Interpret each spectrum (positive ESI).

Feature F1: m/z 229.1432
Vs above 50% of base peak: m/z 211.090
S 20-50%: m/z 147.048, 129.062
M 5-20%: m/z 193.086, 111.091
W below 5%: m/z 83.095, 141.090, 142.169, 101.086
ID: Best ion formula, uncertain: C12H21O4+. This scan alone may not settle the call. Some main peaks are unassigned, so the spectrum may be mixed. It comes off at 6.2 min.

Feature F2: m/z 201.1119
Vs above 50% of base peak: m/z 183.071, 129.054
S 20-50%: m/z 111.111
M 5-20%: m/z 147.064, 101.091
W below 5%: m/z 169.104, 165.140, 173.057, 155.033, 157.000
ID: Best ion formula, uncertain: C10H17O4+. This scan alone may not settle the call. Some main peaks are unassigned, so the spectrum may be mixed. It comes off at 6.2 min.

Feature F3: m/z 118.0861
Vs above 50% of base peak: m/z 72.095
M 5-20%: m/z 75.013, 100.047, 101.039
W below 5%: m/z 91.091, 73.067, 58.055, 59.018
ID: Best ion formula, uncertain: C5H12NO2+. Some main peaks are unassigned, so the spectrum may be mixed. It comes off at 6.2 min.

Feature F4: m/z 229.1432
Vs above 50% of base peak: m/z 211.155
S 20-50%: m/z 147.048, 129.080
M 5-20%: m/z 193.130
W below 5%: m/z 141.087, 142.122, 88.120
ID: Ion formula C12H21O4+; adduct and structure open. This scan alone may not settle the call. Some main peaks are unassigned, so the spectrum may be mixed. It comes off at 6.2 min.

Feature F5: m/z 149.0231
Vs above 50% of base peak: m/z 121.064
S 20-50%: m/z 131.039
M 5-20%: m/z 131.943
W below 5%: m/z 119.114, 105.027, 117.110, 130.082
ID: Best ion formula, uncertain: C8H5O3+. This scan alone may not settle the call. Some main peaks are unassigned, so the spectrum may be mixed. It comes off at 6.2 min.

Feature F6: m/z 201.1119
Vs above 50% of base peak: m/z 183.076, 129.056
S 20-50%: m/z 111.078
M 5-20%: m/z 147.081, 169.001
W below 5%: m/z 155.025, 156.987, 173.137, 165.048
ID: Best ion formula, uncertain: C10H17O4+. This scan alone may not settle the call. Some main peaks are unassigned, so the spectrum may be mixed. It comes off at 6.2 min.

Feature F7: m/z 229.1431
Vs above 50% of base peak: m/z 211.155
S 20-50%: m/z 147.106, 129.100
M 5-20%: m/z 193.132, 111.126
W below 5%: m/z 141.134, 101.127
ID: Best ion formula, uncertain: C12H21O4+. This scan alone may not settle the call. Some main peaks are unassigned, so the spectrum may be mixed. It comes off at 6.2 min.

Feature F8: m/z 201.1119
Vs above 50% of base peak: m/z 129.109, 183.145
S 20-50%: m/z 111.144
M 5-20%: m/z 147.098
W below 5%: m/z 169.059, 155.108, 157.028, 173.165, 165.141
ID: Best ion formula, uncertain: C10H17O4+. This scan alone may not settle the call. Some main peaks are unassigned, so the spectrum may be mixed. It comes off at 6.2 min.

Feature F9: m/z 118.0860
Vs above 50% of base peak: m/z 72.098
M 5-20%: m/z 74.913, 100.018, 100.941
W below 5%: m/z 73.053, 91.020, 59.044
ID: Best ion formula, uncertain: C5H12NO2+. This scan alone may not settle the call. Some main peaks are unassigned, so the spectrum may be mixed. It comes off at 6.2 min.

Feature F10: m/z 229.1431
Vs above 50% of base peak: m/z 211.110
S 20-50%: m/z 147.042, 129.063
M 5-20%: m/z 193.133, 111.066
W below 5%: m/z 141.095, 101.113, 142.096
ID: Best ion formula, uncertain: C12H21O4+. This scan alone may not settle the call. Some main peaks are unassigned, so the spectrum may be mixed. It comes off at 6.2 min.

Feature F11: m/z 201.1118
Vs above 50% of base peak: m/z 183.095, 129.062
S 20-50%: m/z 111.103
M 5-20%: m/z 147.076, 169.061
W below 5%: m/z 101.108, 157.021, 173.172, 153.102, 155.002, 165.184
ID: Best ion formula, uncertain: C10H17O4+. This scan alone may not settle the call. Some main peaks are unassigned, so the spectrum may be mixed. It comes off at 6.2 min.

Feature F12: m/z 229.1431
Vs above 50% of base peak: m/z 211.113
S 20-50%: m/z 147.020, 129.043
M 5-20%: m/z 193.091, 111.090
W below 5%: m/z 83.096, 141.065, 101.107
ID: Ion formula C12H21O4+; adduct and structure open. This scan alone may not settle the call. Some main peaks are unassigned, so the spectrum may be mixed. It comes off at 6.3 min.

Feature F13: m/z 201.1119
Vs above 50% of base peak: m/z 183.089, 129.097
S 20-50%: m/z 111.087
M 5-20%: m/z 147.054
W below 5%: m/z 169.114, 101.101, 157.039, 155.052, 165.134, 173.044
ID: Best ion formula, uncertain: C10H17O4+. This scan alone may not settle the call. Some main peaks are unassigned, so the spectrum may be mixed. It comes off at 6.3 min.

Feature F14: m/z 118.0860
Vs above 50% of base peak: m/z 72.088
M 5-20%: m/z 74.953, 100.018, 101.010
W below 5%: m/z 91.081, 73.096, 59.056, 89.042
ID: Best ion formula, uncertain: C5H12NO2+. Some main peaks are unassigned, so the spectrum may be mixed. It comes off at 6.3 min.

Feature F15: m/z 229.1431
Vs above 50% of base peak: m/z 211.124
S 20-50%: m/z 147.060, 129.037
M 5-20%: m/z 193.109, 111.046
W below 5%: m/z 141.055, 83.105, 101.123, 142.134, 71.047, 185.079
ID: Ion formula C12H21O4+; adduct and structure open. This scan alone may not settle the call. Some main peaks are unassigned, so the spectrum may be mixed. It comes off at 6.3 min.

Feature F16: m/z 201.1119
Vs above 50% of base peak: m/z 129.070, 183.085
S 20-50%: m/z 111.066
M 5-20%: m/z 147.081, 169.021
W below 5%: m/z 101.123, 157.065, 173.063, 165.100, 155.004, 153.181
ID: Best ion formula, uncertain: C10H17O4+. This scan alone may not settle the call. It comes off at 6.3 min.

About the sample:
Source: Homo sapiens
MS platform: LTQ Orbitrap Velos (Thermo Scientific)
Preparation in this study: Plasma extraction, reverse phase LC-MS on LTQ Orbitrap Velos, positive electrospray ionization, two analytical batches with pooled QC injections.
Material: maternal plasma
Project: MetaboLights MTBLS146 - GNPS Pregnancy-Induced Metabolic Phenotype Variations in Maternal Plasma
